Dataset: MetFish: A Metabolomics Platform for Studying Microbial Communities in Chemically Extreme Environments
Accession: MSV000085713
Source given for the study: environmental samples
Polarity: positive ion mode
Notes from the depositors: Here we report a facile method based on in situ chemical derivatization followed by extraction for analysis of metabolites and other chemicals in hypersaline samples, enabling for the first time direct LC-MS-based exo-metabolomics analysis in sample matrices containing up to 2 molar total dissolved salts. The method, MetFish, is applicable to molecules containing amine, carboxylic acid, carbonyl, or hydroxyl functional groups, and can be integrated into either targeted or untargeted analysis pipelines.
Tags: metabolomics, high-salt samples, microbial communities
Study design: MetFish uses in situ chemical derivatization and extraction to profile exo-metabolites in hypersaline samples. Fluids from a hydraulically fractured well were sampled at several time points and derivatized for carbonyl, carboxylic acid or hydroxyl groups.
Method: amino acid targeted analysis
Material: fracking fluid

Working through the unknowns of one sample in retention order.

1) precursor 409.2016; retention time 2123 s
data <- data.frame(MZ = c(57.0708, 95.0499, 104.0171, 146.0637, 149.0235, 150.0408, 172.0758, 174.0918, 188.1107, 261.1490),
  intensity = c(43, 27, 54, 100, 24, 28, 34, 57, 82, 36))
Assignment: By mass alone: 95.0499 C6H7O+, 57.0708 C4H9+.

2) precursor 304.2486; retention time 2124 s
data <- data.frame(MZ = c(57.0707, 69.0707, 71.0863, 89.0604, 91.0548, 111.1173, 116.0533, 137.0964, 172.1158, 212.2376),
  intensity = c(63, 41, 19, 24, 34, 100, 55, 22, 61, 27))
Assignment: Tentative composition C16H34NO4+.
Assigned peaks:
  212.2376: C14H30N+ (C2H4O4 lost)
  137.0964: C9H13O+
  111.1173: C8H15+
  91.0548: C7H7+
  71.0863: C5H11+
  69.0707: C5H9+
  57.0707: C4H9+

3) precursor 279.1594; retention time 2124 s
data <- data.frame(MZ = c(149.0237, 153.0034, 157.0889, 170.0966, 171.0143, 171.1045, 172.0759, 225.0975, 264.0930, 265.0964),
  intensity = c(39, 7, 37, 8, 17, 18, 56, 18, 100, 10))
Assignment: Ion C16H23O4+, likely [M+H]+ of C16H22O4; structure open.

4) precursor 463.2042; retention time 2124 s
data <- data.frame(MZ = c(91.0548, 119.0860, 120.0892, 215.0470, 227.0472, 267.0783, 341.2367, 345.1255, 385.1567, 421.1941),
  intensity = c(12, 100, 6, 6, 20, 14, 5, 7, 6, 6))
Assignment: By mass alone: 119.0860 C9H11+, 91.0548 C7H7+.

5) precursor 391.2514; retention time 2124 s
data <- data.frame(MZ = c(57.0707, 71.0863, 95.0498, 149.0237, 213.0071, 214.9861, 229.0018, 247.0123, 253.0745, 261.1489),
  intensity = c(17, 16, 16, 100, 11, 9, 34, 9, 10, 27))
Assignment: By mass alone: 95.0498 C6H7O+, 71.0863 C5H11+, 57.0707 C4H9+.

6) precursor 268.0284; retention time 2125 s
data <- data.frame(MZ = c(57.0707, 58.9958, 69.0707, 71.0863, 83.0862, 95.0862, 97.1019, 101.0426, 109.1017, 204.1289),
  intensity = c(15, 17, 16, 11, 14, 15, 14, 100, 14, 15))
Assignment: Ranked ion formulas (unconfirmed): C11H10NO5S+ (44% of fragment height). By mass alone: 57.0707 C4H9+.

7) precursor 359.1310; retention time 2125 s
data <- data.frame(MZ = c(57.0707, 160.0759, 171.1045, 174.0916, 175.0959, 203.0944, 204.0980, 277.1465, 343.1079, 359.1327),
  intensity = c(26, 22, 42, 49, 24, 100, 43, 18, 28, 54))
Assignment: By mass alone: 57.0707 C4H9+.

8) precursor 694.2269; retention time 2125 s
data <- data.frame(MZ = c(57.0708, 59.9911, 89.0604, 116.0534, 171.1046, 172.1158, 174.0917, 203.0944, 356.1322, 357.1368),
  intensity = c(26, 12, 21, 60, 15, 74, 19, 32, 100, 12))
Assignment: By mass alone: 89.0604 C4H9O2+, 57.0708 C4H9+. Possible markers: 89.0604 (polyethylene glycol unit).

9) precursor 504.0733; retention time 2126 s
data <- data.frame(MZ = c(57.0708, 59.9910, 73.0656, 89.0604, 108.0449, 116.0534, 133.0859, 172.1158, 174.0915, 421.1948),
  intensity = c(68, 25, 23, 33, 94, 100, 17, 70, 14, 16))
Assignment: By mass alone: 108.0449 C6H6NO+, 89.0604 C4H9O2+, 73.0656 C4H9O+, 57.0708 C4H9+. Possible markers: 89.0604 (polyethylene glycol unit).

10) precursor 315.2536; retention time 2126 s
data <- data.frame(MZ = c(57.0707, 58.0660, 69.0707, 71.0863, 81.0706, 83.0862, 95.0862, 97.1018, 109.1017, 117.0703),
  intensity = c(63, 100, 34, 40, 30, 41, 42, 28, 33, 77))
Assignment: Ion C18H35O4+, likely [M+H]+ of C18H34O4; structure open.
Assigned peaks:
  117.0703: C9H9+
  109.1017: C8H13+
  97.1018: C7H13+
  95.0862: C7H11+
  83.0862: C6H11+
  81.0706: C6H9+
  71.0863: C5H11+
  69.0707: C5H9+
  57.0707: C4H9+

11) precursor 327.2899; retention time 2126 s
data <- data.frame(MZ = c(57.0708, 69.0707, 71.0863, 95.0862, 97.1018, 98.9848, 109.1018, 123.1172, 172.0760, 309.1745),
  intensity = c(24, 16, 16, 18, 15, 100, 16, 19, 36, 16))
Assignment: Tentative composition C20H39O3+.

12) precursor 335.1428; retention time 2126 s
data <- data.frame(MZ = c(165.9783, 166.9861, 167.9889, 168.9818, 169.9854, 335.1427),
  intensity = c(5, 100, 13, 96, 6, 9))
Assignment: Probably not a sample metabolite as such: calcium adduct ion, CaC11H27N4O3S+.

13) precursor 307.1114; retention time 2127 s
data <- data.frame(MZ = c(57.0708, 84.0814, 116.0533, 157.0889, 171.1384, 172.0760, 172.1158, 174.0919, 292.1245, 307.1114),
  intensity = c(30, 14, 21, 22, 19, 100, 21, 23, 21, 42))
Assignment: Tentative composition C15H19N2O3S+.
Assigned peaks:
  307.1114: C15H19N2O3S+ precursor
  172.0760: C11H10NO+
  157.0889: C11H11N+•
  116.0533: C5H10NS+
  84.0814: C5H10N+
  57.0708: C4H9+

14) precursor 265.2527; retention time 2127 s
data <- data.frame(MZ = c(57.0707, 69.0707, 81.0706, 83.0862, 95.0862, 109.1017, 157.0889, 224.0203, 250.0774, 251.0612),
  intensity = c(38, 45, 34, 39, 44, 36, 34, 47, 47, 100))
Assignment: Composition C18H33O+; not identified further.
Assigned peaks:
  109.1017: C8H13+
  95.0862: C7H11+
  83.0862: C6H11+
  81.0706: C6H9+
  69.0707: C5H9+
  57.0707: C4H9+

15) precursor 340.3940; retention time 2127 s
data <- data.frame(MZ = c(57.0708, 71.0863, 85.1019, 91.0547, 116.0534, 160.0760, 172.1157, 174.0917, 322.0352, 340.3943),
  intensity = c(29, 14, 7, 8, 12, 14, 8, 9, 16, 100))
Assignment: By mass alone: 91.0547 C7H7+, 85.1019 C6H13+, 71.0863 C5H11+, 57.0708 C4H9+. Possible markers: 91.0547 (benzyl or tropylium).

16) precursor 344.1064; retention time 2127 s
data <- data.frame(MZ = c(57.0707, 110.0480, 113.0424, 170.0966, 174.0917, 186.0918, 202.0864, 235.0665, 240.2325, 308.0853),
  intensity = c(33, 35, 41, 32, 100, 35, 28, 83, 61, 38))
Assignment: Neutral losses: 2 H2O to 308.0853. By mass alone: 57.0707 C4H9+.

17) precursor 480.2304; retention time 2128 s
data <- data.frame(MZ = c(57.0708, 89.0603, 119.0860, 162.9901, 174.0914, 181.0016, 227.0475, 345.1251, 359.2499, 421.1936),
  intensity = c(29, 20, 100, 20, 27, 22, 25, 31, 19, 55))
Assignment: By mass alone: 119.0860 C9H11+, 89.0603 C4H9O2+, 57.0708 C4H9+. Possible markers: 89.0603 (polyethylene glycol unit).

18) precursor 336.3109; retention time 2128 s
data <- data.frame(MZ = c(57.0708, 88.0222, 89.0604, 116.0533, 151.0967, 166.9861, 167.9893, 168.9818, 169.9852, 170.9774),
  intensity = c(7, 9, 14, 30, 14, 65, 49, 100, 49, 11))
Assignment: By mass alone: 89.0604 C4H9O2+, 57.0708 C4H9+.

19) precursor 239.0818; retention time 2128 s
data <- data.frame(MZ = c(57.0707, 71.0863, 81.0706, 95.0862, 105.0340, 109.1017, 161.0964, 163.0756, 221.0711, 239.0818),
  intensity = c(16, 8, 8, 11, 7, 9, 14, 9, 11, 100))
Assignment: Neutral losses: H2O to 221.0711. By mass alone: 109.1017 C8H13+, 81.0706 C6H9+, 71.0863 C5H11+, 57.0707 C4H9+.

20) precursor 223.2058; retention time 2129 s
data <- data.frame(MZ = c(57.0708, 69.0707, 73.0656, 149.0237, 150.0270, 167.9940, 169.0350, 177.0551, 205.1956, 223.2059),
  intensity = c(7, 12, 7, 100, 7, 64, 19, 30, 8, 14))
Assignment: Composition C15H27O+; not identified further. Some main peaks are unassigned, so the spectrum may be mixed.

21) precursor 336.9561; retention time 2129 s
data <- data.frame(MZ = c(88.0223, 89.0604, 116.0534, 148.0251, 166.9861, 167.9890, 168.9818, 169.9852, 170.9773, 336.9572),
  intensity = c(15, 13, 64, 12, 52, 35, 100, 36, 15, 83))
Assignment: The ion at 168.9818 would be the monomer if this is a proton-bound dimer. By mass alone: 89.0604 C4H9O2+.

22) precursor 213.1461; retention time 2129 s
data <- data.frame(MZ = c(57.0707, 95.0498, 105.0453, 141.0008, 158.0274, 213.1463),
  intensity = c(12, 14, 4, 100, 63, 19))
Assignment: By mass alone: 57.0707 C4H9+.

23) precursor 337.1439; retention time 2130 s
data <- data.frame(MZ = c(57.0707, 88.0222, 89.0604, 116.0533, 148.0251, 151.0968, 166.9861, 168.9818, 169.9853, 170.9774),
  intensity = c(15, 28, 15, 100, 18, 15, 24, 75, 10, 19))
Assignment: By mass alone: 89.0604 C4H9O2+, 57.0707 C4H9+. Possible markers: 89.0604 (polyethylene glycol unit).

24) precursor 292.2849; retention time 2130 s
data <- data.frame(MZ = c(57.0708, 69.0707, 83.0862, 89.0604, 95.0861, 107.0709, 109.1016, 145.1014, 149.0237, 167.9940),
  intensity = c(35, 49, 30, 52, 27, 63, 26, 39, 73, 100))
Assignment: By mass alone: 107.0709 C4H11O3+, 89.0604 C4H9O2+, 83.0862 C6H11+, 69.0707 C5H9+, 57.0708 C4H9+. Possible markers: 89.0604 (polyethylene glycol unit).

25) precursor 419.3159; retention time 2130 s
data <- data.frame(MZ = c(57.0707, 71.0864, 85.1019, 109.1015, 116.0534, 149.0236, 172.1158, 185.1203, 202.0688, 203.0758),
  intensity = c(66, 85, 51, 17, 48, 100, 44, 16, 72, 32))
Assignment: Ion C26H43O4+, likely [M+H]+ of C26H42O4; structure open. Class: Benzene and substituted derivatives.
Ranked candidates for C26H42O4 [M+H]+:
  Maxacalcitol, C=C1C(=CC=C2CCCC3(C)C2CCC3C(C)OCCC(C)(C)O)CC(O)CC1O 0.32
  Diisononyl phthalate, CC(C)CCCCCCOC(=O)c1ccccc1C(=O)OCCCCCCC(C)C 0.10
  Octyl decyl phthalate, CCCCCCCCCCOC(=O)c1ccccc1C(=O)OCCCCCCCC 0.05
  none of these 0.53
Assigned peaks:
  149.0236: C8H5O3+
  109.1015: C8H13+
  85.1019: C6H13+
  71.0864: C5H11+
  57.0707: C4H9+

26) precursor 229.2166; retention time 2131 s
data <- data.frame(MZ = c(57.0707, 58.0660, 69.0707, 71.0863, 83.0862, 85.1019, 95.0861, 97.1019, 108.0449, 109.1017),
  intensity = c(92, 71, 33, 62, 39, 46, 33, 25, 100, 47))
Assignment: Ion C14H29O2+, likely [M+H]+ of C14H28O2; structure open.
Assigned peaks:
  109.1017: C8H13+
  97.1019: C7H13+
  95.0861: C7H11+
  85.1019: C6H13+
  83.0862: C6H11+
  71.0863: C5H11+
  69.0707: C5H9+
  57.0707: C4H9+

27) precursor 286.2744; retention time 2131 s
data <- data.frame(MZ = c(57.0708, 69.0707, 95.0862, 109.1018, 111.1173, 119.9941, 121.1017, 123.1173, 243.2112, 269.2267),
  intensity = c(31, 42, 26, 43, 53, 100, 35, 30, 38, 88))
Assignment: Tentative composition C17H36NO2+.
Assigned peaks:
  123.1173: C9H15+
  121.1017: C9H13+
  111.1173: C8H15+
  109.1018: C8H13+
  95.0862: C7H11+
  69.0707: C5H9+
  57.0708: C4H9+

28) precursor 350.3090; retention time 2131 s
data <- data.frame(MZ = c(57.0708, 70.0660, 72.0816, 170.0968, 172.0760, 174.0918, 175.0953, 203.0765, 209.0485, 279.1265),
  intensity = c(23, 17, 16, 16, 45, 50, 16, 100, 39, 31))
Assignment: By mass alone: 72.0816 C4H10N+, 70.0660 C4H8N+, 57.0708 C4H9+. Possible markers: 70.0660 (proline immonium).

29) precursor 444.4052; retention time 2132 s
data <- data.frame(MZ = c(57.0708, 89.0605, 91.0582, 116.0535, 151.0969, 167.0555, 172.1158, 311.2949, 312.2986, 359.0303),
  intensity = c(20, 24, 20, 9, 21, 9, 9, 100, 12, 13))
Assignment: Ranked ion formulas (unconfirmed): C26H54NO4+ (63% of fragment height). If C26H54NO4+: fragment formulas: 311.2949 C20H39O2+, 151.0969 C6H15O4+, 57.0708 C4H9+.

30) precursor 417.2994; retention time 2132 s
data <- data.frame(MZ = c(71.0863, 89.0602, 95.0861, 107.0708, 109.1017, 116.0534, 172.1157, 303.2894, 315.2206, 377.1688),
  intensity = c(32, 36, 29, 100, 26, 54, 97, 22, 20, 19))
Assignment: By mass alone: 109.1017 C8H13+, 107.0708 C4H11O3+, 95.0861 C7H11+, 89.0602 C4H9O2+, 71.0863 C5H11+. Possible markers: 89.0602 (polyethylene glycol unit).

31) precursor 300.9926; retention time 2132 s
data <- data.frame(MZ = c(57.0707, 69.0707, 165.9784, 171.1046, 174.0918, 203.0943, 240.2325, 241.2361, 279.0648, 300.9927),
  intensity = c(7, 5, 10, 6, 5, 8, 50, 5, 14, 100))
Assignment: By mass alone: 69.0707 C5H9+, 57.0707 C4H9+.

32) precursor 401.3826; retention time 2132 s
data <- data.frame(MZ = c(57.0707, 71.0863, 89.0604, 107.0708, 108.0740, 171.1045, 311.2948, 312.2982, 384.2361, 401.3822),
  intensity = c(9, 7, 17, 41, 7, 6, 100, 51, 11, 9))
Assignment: By mass alone: 107.0708 C4H11O3+, 89.0604 C4H9O2+, 71.0863 C5H11+, 57.0707 C4H9+. Possible markers: 89.0604 (polyethylene glycol unit).

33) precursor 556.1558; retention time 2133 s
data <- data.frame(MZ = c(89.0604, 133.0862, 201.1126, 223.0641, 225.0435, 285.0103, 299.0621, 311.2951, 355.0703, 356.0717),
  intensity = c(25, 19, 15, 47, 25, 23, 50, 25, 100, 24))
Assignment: Reads as siloxane background ion.

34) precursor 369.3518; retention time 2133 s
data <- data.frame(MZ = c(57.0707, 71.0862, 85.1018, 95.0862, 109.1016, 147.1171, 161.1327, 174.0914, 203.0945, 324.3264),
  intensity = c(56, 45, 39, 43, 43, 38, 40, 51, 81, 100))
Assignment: Composition C27H45+; not identified further. Class: Steroids and steroid derivatives.
Assigned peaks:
  161.1327: C12H17+
  147.1171: C11H15+
  109.1016: C8H13+
  95.0862: C7H11+
  85.1018: C6H13+
  71.0862: C5H11+
  57.0707: C4H9+
